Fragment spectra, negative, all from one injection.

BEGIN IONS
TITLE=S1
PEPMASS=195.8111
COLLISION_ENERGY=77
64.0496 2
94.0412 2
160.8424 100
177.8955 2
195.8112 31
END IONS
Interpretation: Likely inorganic or metal-containing ion. Observed at 449 s.

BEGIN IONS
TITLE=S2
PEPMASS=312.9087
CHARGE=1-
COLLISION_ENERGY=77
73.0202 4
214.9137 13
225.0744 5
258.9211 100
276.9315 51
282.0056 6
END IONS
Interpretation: Likely silver adduct ion: AgC8H4N3O2S-. Observed at 449 s.

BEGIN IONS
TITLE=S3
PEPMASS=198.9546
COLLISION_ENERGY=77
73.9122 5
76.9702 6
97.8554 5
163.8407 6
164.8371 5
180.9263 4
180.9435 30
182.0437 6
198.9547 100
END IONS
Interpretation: Likely inorganic or metal-containing ion. Observed at 449 s.

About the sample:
Source: Escherichia coli
MS platform: Thermo Orbitrap Exploris 240
Preparation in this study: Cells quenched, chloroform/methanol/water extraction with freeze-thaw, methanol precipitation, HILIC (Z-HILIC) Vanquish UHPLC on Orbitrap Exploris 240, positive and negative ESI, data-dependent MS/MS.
Run details: strain: clinical isolate; material: bacterial cell pellet; time: 0 h; dose: 4x MIC
Data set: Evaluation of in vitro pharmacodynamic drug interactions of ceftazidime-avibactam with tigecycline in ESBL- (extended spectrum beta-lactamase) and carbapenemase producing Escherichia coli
